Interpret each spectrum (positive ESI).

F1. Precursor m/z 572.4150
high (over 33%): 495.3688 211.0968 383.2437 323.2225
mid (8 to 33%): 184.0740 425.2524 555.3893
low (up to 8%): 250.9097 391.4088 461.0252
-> No confident formula. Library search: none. Elutes at 13.6 min.

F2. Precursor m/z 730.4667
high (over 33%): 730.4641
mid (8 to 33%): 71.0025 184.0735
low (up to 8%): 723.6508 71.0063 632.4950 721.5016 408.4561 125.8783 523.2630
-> Candidate ion formulas, none certain: C36H70NNaO10P+, score 0.29. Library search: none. Elutes at 13.6 min.

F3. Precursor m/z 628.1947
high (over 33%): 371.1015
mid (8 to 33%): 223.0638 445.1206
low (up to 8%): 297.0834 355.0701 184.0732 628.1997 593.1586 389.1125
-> Reads as siloxane background ion. Confidence 0.95. Elutes at 13.6 min.

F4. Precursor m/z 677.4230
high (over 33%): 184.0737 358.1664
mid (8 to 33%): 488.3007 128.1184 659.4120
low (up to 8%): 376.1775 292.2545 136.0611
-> Losses from the precursor: H2O to 659.4120. Low-mass fragments fit 128.1184 C6H14N3+. No confident formula. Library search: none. Elutes at 13.6 min.

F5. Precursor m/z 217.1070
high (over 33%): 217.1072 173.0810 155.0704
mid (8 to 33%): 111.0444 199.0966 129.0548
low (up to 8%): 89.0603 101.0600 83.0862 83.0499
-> Losses from the precursor: H2O to 199.0966. Tentatively Lactone G (AA-DEG), O=C1CCCCC(=O)OCCOCCO1 (C10H16O5, [M+H]+). Confidence 0.62. Elutes at 13.7 min.
Chance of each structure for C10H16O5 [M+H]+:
Lactone G (AA-DEG), O=C1CCCCC(=O)OCCOCCO1 (0.62)
none of these (0.38)

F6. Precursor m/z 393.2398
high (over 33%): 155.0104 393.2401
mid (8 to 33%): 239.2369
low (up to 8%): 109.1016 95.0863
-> Assigned ions: 239.2369 C16H31O+, 155.0104 C3H8O5P+. Ion formula probably C19H38O6P+. Likely class: Glycerophospholipids. Confidence 0.86. Elutes at 13.7 min.
Chance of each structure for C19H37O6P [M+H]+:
CPA(16:0/0:0), CCCCCCCCCCCCCCCC(=O)OCC1COP(=O)(O)O1 (0.26)
none of these (0.74)

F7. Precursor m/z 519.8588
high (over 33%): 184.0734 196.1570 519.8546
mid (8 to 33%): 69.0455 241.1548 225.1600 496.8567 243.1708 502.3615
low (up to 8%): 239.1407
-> Low-mass fragments fit 69.0455 C3H5N2+. No confident formula. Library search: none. Elutes at 13.7 min.

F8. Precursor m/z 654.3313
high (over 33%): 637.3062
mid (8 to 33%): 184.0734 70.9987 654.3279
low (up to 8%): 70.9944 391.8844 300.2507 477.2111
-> Ion formula probably C33H54NO8P2+. A better scan would help confirm this. Confidence 0.68. Elutes at 13.8 min.

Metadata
Instrument: Q Exactive
This injection: material: lipid standard mix; run type: standard
Data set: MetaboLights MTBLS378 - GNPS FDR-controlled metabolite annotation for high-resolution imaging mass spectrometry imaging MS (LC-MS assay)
Keywords: GNPS Metabolomics MetaboLights
